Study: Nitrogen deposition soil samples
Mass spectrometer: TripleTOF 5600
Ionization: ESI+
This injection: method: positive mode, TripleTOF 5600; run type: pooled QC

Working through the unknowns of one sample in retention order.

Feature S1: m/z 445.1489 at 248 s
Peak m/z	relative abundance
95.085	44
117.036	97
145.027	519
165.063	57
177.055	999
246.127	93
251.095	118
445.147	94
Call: Tentatively Diferuloyl glycerol, COc1cc(C=CC(=O)OCC(O)COC(=O)C=Cc2ccc(O)c(OC)c2)ccc1O (C23H24O9, [M+H]+). Likely class: Cinnamic acids and derivatives. Confidence 0.60.
Fragment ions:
- 95.085 C7H11+
- 145.027 C9H5O2+
- 177.055 C10H9O3+
- 445.147 C23H25O9+ (precursor)
Structure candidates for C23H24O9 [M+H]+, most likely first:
- Diferuloyl glycerol, COc1cc(C=CC(=O)OCC(O)COC(=O)C=Cc2ccc(O)c(OC)c2)ccc1O: 0.60
- 1,2-diferuloyl-glycerol, COc1cc(C=CC(=O)OCC(CO)OC(=O)C=Cc2ccc(O)c(OC)c2)ccc1O: 0.26
- not listed: 0.14

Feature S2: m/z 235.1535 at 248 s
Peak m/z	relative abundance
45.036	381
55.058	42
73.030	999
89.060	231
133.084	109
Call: Composition C11H23O5+; not identified further. Another ion of the same compound would help confirm this. Some main peaks are unassigned, so the spectrum may be mixed.

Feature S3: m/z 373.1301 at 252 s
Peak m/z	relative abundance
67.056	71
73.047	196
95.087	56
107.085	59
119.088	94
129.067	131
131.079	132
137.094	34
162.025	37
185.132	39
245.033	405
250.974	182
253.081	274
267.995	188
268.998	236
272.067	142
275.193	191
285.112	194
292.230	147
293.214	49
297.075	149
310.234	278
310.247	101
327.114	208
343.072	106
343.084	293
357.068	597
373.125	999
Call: Low-mass fragments fit 95.087 C7H11+.

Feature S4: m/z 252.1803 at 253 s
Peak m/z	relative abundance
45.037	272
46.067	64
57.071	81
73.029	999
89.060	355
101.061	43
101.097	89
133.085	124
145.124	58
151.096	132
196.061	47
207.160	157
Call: [M+NH4]+ of C11H22O5; a weak lead is 2-[2-(2-butoxyethoxy)ethoxy]ethyl formate, CCCCOCCOCCOCCOC=O or something close to it. Likely class: Carboxylic acids and derivatives. Confidence 0.52.
Fragment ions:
- 57.071 C4H9+
- 73.029 C3H5O2+
- 89.060 C4H9O2+
- 101.061 C5H9O2+
- 101.097 C6H13O+
- 133.085 C6H13O3+
- 145.124 C8H17O2+
- 151.096 C6H15O4+
- 207.160 C10H23O4+
Structure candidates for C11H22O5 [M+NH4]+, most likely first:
- 2-[2-(2-butoxyethoxy)ethoxy]ethyl formate, CCCCOCCOCCOCCOC=O: 0.42
- not listed: 0.58

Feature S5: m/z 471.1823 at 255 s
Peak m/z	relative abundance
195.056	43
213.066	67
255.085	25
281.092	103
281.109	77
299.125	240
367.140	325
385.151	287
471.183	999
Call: Likely CC(O)CC(=O)OC(C)CC(=O)OC(C)CC(=O)OC(C)CC(=O)OC(C)CC(=O)O (C20H32O11, [M+Na]+). Likely class: Carboxylic acids and derivatives. A better scan would help confirm this. Confidence 0.71.
Fragment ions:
- 385.151 C18H25O9+
- 471.183 C20H32NaO11+ (precursor)
Structure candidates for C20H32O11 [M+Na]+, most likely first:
- CC(O)CC(=O)OC(C)CC(=O)OC(C)CC(=O)OC(C)CC(=O)OC(C)CC(=O)O: 0.71
- not listed: 0.29

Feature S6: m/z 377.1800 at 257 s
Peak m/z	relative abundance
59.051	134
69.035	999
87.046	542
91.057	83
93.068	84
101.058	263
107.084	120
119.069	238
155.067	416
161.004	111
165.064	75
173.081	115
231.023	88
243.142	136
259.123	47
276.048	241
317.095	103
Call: Ion formula probably C17H29O9+. Another ion of the same compound would help confirm this.

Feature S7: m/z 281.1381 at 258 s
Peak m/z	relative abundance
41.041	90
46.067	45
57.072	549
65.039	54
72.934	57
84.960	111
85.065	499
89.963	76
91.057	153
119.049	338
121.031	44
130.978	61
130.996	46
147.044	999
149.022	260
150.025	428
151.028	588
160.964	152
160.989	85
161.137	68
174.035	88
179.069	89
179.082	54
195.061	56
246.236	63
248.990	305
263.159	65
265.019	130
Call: Ion C15H21O5+, likely [M+H]+ of C15H20O5; structure open.

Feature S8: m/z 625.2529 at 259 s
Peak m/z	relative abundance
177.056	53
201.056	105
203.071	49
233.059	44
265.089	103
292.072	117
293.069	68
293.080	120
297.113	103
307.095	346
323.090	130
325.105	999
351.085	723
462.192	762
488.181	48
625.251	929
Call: [M+H]+ of C36H36N2O8; probably Grossamide or its isomer, COc1cc(C2Oc3c(OC)cc(C=CC(=O)NCCc4ccc(O)cc4)cc3C2C(=O)NCCc2ccc(O)cc2)ccc1O or a near isomer. Confidence 0.83.
Fragment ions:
- 177.056 C10H9O3+
- 201.056 C12H9O3+
- 203.071 C12H11O3+
- 233.059 C16H9O2+
- 293.080 C18H13O4+
- 297.113 C18H17O4+
- 462.192 C27H28NO6+
- 625.251 C36H37N2O8+ (precursor)
Structure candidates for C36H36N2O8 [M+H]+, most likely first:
- Grossamide or its isomer, COc1cc(C2Oc3c(OC)cc(C=CC(=O)NCCc4ccc(O)cc4)cc3C2C(=O)NCCc2ccc(O)cc2)ccc1O: 0.35
- COc1cc(C=C(C(=O)NCCc2ccc(O)cc2)C(=Cc2ccc(O)c(OC)c2)C(=O)NCCc2ccc(O)cc2)ccc1O: 0.05
- COc1cc(O)cc(C2Oc3c(OC)cc(C=CC(=O)NCCc4ccc(O)cc4)cc3C2C(=O)NCCc2ccc(O)cc2)c1: 0.03
- not listed: 0.57

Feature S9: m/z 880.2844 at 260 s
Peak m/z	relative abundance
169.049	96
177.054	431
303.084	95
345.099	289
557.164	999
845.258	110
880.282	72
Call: [M+NH4]+ of C40H46O21; a weak lead is COc1cc(C=CC(=O)OCC2OC(COC(C)=O)(OC3OC(COC(C)=O)C(OC(C)=O)C(O)C3OC(C)=O)C(OC(=O)C=Cc3ccc(O)c(OC)c3)C2O)ccc1O or something close to it. Likely class: Carboxylic acids and derivatives. Confidence 0.54.
Fragment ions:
- 169.049 C8H9O4+
- 177.054 C10H9O3+
- 303.084 C16H15O6+
- 345.099 C18H17O7+
- 557.164 C28H29O12+
- 845.258 C40H45O20+
- 880.282 C40H50NO21+ (precursor)
Structure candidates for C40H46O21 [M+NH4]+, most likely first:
- COc1cc(C=CC(=O)OCC2OC(COC(C)=O)(OC3OC(COC(C)=O)C(OC(C)=O)C(O)C3OC(C)=O)C(OC(=O)C=Cc3ccc(O)c(OC)c3)C2O)ccc1O: 0.54
- COc1cc(C=CC(=O)OCC2OC(COC(C)=O)(OC3OC(COC(C)=O)C(O)C(OC(C)=O)C3OC(C)=O)C(OC(=O)C=Cc3ccc(O)c(OC)c3)C2O)ccc1O: 0.17
- COc1cc(C=CC(=O)OCC2OC(COC(C)=O)(OC3OC(COC(C)=O)C(OC(C)=O)C(OC(C)=O)C3O)C(OC(=O)C=Cc3ccc(O)c(OC)c3)C2O)ccc1O: 0.16
- not listed: 0.13

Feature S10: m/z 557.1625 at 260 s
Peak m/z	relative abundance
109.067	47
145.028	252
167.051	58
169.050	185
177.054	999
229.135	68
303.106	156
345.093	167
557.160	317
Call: Ion C28H29O12+, likely [M+H-H2O]+ of C28H30O13; structure open. A better scan would help confirm this. Confidence 0.72.
Fragment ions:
- 145.028 C9H5O2+
- 169.050 C8H9O4+
- 177.054 C10H9O3+
- 303.106 C13H19O8+
- 345.093 C25H13O2+
- 557.160 C28H29O12+ (precursor)

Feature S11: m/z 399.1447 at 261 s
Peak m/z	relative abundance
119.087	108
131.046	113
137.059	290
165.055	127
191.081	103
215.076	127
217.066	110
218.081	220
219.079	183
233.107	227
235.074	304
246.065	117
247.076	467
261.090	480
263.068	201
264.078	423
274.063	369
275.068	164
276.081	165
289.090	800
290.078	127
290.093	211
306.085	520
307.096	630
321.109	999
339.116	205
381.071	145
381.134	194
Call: Mass differences fit H2O to 381.134. Tentative formulas, best first: C21H18F3N4O+ 0.54; C23H19N4O3+ 0.10. If right, neutral C21H17F3N4O, [M+H]+. Under C21H18F3N4O+: fragments: 381.134 C21H16F3N4+, 276.081 C18H11FNO+, 261.090 C16H12F3+, 246.065 C15H8N3O+, 235.074 C14H10F3+, 218.081 C10H11F3NO+, 217.066 C16H9O+, 191.081 C8H10F3N2+.

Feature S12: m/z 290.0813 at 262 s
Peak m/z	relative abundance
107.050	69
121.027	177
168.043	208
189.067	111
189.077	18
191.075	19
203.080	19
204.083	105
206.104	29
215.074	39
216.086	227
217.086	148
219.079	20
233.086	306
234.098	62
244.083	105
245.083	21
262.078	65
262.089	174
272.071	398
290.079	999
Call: Tentatively 2-(3-Hydroxyquinolin-2-yl)indene-1,3-dione, O=C1c2ccccc2C(=O)C1c1nc2ccccc2cc1O (C18H11NO3, [M+H]+).

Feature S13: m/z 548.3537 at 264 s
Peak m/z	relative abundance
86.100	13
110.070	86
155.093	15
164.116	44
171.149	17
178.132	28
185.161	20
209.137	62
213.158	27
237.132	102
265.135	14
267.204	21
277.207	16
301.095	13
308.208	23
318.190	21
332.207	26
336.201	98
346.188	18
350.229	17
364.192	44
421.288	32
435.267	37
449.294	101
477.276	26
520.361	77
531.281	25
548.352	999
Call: Ion C27H46N7O5+, likely [M+H]+ of C27H45N7O5; structure open. A better scan would help confirm this. Confidence 0.74.
Fragment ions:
- 110.070 C5H8N3+
- 155.093 C6H11N4O+
- 171.149 C9H19N2O+
- 265.135 C17H17N2O+
- 308.208 C15H26N5O2+
- 346.188 C17H24N5O3+
- 350.229 C16H28N7O2+
- 520.361 C26H46N7O4+
- 548.352 C27H46N7O5+ (precursor)

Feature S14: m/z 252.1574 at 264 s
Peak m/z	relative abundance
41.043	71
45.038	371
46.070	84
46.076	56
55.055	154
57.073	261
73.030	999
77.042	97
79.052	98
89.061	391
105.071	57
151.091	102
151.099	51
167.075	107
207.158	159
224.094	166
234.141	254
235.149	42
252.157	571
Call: Composition C12H23NNaO3+; not identified further. Another ion of the same compound would help confirm this. Some main peaks are unassigned, so the spectrum may be mixed.

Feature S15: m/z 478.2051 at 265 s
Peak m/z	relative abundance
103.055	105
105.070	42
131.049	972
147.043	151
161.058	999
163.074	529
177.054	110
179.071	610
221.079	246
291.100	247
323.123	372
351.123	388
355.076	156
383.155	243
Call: Composition C24H32NO9+; not identified further. Confidence 0.99.
Fragment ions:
- 103.055 C8H7+
- 105.070 C8H9+
- 131.049 C9H7O+
- 147.043 C9H7O2+
- 163.074 C10H11O2+
- 177.054 C10H9O3+
- 179.071 C10H11O3+
- 351.123 C21H19O5+

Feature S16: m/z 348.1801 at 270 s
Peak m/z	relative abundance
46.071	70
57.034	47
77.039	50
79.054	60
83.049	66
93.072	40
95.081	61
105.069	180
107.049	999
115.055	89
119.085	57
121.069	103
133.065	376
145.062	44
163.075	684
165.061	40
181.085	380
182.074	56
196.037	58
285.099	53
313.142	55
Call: Ion C19H26NO5+, likely [M+NH4]+ of C19H22O5; structure open. Confidence 0.87.
Fragment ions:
- 57.034 C3H5O+
- 77.039 C6H5+
- 79.054 C6H7+
- 83.049 C5H7O+
- 105.069 C8H9+
- 107.049 C7H7O+
- 115.055 C9H7+
- 119.085 C9H11+
- 133.065 C9H9O+
- 163.075 C10H11O2+
- 181.085 C10H13O3+
- 313.142 C19H21O4+
Structure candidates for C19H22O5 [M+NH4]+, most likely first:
- OCC(O)COc1ccc(Cc2ccc(OCC3CO3)cc2)cc1: 0.59
- not listed: 0.41

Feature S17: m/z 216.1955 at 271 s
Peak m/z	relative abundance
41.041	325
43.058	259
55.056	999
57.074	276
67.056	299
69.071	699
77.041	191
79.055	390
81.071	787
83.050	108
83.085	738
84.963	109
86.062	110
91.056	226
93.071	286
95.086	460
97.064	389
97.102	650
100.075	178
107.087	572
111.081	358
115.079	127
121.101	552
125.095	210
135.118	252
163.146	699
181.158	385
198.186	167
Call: Composition C12H26NO2+; not identified further. Confidence 1.00.
Fragment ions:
- 69.071 C5H9+
- 79.055 C6H7+
- 81.071 C6H9+
- 83.050 C5H7O+
- 83.085 C6H11+
- 93.071 C7H9+
- 95.086 C7H11+
- 97.064 C6H9O+
- 97.102 C7H13+
- 100.075 C5H10NO+
- 111.081 C7H11O+
- 121.101 C9H13+
- 135.118 C10H15+
- 181.158 C12H21O+
- 198.186 C12H24NO+
Structure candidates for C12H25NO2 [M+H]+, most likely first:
- 12-hydroxydodecanamide, NC(=O)CCCCCCCCCCCO: 0.15
- 3-hydroxydodecanamide, CCCCCCCCCC(O)CC(N)=O: 0.07
- not listed: 0.78

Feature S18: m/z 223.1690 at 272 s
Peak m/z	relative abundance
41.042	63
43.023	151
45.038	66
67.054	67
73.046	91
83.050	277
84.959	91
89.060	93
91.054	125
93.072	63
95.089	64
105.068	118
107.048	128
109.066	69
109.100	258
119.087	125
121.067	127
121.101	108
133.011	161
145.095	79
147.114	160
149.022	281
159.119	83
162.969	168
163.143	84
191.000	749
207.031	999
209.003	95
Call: Ion C14H23O2+, likely [M+H]+ of C14H22O2; structure open. Some main peaks are unassigned, so the spectrum may be mixed.

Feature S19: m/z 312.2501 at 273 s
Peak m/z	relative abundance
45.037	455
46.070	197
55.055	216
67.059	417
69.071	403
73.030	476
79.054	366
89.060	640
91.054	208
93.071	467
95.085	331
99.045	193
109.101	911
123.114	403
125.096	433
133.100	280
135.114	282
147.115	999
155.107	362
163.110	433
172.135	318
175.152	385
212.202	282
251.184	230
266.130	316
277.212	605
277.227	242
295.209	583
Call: Ion formula probably C18H34NO3+. Another ion of the same compound would help confirm this.
